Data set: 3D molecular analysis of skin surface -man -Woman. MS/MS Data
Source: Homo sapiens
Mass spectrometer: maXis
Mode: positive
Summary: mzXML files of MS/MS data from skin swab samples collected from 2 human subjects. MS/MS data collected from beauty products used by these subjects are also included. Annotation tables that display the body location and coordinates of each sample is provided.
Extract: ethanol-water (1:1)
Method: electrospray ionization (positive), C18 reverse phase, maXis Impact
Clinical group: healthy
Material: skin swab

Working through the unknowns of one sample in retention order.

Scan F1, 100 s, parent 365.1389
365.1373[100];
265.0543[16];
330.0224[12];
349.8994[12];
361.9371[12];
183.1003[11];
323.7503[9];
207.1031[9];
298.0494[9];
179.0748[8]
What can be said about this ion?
Best ion formula, uncertain: C20H22NaO5+. Another ion of the same compound would help confirm this.

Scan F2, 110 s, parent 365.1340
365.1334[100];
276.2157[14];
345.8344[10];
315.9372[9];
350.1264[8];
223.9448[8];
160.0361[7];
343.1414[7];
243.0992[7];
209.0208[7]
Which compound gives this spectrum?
Best ion formula, uncertain: C20H22NaO5+. Another ion of the same compound would help confirm this.

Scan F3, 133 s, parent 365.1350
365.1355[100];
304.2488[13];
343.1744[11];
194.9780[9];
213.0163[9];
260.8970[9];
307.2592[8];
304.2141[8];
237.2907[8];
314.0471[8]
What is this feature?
Best ion formula, uncertain: C20H22NaO5+. Another ion of the same compound would help confirm this.

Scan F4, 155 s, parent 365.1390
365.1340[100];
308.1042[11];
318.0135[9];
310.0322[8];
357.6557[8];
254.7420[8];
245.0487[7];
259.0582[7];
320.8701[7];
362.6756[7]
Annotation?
Best ion formula, uncertain: C20H22NaO5+. Another ion of the same compound would help confirm this.

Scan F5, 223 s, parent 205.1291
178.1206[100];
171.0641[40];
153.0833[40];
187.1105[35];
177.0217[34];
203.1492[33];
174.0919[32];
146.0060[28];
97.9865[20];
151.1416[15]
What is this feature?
Best ion formula, uncertain: C10H18N2NaO+. Another ion of the same compound would help confirm this.

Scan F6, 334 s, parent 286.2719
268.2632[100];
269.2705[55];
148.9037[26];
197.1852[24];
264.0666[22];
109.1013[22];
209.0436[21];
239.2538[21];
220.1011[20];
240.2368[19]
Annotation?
The ion is C17H36NO2+. Some main peaks are unassigned, so the spectrum may be mixed.

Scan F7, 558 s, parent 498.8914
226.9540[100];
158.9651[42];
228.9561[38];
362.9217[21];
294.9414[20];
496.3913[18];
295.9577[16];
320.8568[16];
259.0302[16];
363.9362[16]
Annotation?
Likely inorganic or metal-containing ion. Confidence 0.65.

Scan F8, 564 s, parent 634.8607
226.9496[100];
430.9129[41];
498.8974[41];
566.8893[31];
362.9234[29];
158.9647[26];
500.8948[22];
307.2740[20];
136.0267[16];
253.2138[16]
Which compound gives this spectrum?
Likely inorganic or metal-containing ion. Confidence 0.65.

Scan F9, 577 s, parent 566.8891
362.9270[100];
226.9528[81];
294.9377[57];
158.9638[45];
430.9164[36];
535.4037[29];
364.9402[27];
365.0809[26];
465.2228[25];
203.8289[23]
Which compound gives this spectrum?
Likely inorganic or metal-containing ion. A better scan would help confirm this. Confidence 0.66.

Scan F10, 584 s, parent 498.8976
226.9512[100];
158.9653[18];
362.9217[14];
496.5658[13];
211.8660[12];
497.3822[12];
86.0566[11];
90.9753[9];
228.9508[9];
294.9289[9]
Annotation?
Likely inorganic or metal-containing ion. Confidence 0.65.

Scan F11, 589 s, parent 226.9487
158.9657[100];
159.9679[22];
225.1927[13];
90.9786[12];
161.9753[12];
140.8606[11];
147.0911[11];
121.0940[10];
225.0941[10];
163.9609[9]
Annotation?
Likely inorganic or metal-containing ion. Confidence 0.65.

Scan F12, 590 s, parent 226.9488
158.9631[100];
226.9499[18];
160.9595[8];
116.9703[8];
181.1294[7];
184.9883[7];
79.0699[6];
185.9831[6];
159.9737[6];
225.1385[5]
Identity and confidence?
Likely inorganic or metal-containing ion. Confidence 0.65.

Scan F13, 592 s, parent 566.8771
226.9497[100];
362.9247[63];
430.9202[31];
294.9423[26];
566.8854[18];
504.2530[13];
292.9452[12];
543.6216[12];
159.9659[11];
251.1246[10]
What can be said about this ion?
Likely inorganic or metal-containing ion. Confidence 0.65.

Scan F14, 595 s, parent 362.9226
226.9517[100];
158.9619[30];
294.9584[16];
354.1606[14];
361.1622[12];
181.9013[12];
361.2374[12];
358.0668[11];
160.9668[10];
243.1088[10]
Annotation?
Likely inorganic or metal-containing ion. A better scan would help confirm this. Confidence 0.75.

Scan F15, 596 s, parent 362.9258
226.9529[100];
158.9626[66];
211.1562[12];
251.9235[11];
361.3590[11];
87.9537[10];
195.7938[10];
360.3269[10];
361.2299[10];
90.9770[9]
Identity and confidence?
Likely inorganic or metal-containing ion. Confidence 0.65.

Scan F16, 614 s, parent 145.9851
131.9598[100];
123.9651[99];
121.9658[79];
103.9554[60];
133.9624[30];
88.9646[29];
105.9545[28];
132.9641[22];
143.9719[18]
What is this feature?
Likely inorganic or metal-containing ion. Confidence 0.80.
